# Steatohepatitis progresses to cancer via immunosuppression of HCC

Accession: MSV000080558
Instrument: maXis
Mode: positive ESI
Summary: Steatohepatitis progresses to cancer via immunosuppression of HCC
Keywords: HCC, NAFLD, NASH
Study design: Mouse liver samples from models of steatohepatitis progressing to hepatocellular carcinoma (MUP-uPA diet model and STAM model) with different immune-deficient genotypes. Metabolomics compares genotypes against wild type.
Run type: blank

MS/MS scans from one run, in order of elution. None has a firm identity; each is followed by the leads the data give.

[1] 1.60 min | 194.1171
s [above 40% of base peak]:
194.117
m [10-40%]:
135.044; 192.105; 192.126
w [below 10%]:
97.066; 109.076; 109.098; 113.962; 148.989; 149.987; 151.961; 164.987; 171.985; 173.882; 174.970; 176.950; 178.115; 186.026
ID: Ion formula C11H16NO2+; adduct and structure open. A better scan would help confirm this.

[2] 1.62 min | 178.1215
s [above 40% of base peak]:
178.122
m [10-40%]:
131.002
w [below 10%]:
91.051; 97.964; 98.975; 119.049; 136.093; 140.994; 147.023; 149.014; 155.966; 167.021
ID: Ion formula C11H16NO+; adduct and structure open. A better scan would help confirm this.

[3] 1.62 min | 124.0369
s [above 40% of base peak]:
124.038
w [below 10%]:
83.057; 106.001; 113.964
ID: Likely inorganic or metal-containing ion. A better scan would help confirm this. Estimated probability 0.78.

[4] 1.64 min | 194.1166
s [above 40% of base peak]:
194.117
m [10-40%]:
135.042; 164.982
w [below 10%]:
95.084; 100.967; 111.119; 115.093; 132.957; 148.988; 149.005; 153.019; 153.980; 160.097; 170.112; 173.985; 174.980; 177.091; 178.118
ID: Best ion formula, uncertain: C11H16NO2+. A better scan would help confirm this.

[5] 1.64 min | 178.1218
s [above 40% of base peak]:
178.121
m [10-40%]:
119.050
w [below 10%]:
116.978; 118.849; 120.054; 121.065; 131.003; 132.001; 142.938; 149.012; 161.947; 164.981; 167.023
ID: Ion formula C11H16NO+; adduct and structure open. A better scan would help confirm this.

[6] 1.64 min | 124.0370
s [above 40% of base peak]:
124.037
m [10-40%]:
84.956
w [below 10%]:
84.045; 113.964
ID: Likely inorganic or metal-containing ion. A better scan would help confirm this. Estimated probability 0.78.

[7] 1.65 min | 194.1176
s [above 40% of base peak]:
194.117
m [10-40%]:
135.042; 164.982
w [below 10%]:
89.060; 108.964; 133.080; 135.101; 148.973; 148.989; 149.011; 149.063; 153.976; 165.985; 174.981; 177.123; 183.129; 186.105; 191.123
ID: Best ion formula, uncertain: C11H16NO2+.

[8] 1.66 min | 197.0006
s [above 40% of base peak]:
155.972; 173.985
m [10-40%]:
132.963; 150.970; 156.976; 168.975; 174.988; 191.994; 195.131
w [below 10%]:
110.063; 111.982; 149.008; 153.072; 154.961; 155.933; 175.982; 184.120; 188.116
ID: Likely inorganic or metal-containing ion. Estimated probability 0.80.

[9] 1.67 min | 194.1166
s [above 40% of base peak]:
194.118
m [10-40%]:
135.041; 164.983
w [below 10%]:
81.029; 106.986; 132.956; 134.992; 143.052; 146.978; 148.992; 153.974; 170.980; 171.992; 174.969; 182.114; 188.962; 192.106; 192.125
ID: Best ion formula, uncertain: C11H16NO2+. A better scan would help confirm this.

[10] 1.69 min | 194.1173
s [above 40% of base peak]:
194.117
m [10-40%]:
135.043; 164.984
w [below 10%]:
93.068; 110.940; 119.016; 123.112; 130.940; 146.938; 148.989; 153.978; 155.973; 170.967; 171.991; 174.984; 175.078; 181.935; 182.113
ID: Best ion formula, uncertain: C11H16NO2+. A better scan would help confirm this.

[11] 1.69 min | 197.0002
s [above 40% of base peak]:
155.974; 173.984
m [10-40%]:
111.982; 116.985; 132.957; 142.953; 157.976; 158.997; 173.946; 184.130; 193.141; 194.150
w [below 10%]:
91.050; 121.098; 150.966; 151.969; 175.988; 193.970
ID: Likely inorganic or metal-containing ion. Estimated probability 0.80.

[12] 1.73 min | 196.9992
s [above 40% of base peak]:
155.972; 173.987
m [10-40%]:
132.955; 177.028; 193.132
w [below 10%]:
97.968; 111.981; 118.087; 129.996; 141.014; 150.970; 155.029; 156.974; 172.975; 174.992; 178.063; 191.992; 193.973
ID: Likely inorganic or metal-containing ion. Estimated probability 0.80.

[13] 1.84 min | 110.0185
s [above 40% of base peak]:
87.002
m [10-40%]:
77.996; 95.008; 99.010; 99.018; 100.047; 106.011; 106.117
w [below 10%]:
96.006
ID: Likely magnesium adduct ion: MgC2H7O2Na+. A better scan would help confirm this. Estimated probability 0.80.

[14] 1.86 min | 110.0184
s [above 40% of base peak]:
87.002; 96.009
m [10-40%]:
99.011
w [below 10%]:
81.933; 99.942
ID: Likely magnesium adduct ion: MgC2H7O2Na+. A better scan would help confirm this. Estimated probability 0.80.

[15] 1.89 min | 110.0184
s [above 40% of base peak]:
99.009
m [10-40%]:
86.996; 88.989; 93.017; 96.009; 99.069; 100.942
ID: Likely magnesium adduct ion: MgC2H7O2Na+. A better scan would help confirm this. Estimated probability 0.80.
